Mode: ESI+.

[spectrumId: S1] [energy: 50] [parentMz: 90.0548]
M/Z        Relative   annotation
90.0553    0.04       C3H8NO2+ (precursor)
85.1130    0.03
72.0807    0.05
68.9498    0.03
44.0494    1.00       C2H6N+ loss of CH2O2
Ion C3H8NO2+, likely [M+H]+ of C3H7NO2; structure open. tR 7.3 min.
Possible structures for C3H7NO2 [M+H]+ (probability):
Sarcosine, CNCC(=O)O 0.37
beta-Alanine, NCCC(=O)O 0.04
none of these 0.59

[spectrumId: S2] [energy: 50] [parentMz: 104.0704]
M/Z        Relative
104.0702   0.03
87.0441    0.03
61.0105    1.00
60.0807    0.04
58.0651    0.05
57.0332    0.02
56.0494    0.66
Ion C4H10NO2+, likely [M+H]+ of C4H9NO2; structure open. Much of the strong signal is not assigned to this ion. tR 7.3 min.

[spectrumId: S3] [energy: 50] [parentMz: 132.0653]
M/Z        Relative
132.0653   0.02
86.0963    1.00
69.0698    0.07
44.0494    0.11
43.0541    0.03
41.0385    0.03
Composition C5H10NO3+; not identified further. Much of the strong signal is not assigned to this ion. The spectrum may be mixed. tR 7.3 min.

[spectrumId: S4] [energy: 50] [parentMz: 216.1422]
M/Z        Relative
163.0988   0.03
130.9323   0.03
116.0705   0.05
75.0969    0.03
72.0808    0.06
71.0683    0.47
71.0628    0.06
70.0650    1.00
[M+H]+ of C10H18N2O3; probably H-Pro-Val-OH, CC(C)C(NC(=O)C1CCCN1)C(=O)O or a near isomer. Class: Carboxylic acids and derivatives. The selected precursor is its M+1 isotope peak. tR 7.3 min.

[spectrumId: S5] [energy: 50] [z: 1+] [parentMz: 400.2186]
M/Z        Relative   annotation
287.1515   0.07
155.0816   0.14       C7H11N2O2+
127.0867   0.18       C6H11N2O+
110.0715   0.20       C5H8N3+
84.0450    0.05       C4H6NO+
72.0807    0.09       C4H10N+
70.0650    1.00       C4H8N+
Tentative composition C17H30N5O6+. tR 7.4 min.

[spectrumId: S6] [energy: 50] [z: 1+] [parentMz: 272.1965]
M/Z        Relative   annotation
174.1322   0.33
173.1287   0.30       C8H17N2O2+ loss of C5H9NO
130.0868   0.17       C6H12NO2+
128.0704   0.24       C6H10NO2+
85.0841    0.42
84.0804    0.79       C5H10N+
73.0843    0.23
72.0807    1.00       C4H10N+
70.0650    0.26       C4H8N+
55.0542    0.22       C4H7+
Ion C13H26N3O3+, likely [M+H]+ of C13H25N3O3; structure open. A better scan would help confirm this. tR 7.4 min.

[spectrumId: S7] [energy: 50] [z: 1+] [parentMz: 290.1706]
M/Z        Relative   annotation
173.1282   1.00       C8H17N2O2+
128.1069   0.27       C7H14NO+
101.0706   0.37       C4H9N2O+
86.0963    0.10       C5H12N+
84.0444    0.10       C4H6NO+
74.0599    0.52       C3H8NO+
72.0807    0.90       C4H10N+
58.0651    0.11       C3H8N+
56.0493    0.19       C3H6N+
55.0542    0.09       C4H7+
Tentatively Thr-Val-Ala, CC(NC(=O)C(NC(=O)C(N)C(C)O)C(C)C)C(=O)O or a related isomer (C12H23N3O5, [M+H]+). tR 7.4 min.
Possible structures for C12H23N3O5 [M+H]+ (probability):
Thr-Val-Ala, CC(NC(=O)C(NC(=O)C(N)C(C)O)C(C)C)C(=O)O 0.61
none of these 0.39

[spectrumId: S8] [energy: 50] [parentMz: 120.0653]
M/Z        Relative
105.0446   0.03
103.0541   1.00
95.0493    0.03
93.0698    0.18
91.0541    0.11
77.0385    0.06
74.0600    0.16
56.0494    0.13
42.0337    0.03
Composition C4H10NO3+; not identified further. The spectrum may be mixed. tR 7.4 min.

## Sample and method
Species: Escherichia coli
MS platform: Thermo Orbitrap Exploris 240
Time: 4 h
Material: culture supernatant
Treatment: untreated growth control
Strain: clinical isolate
Dataset: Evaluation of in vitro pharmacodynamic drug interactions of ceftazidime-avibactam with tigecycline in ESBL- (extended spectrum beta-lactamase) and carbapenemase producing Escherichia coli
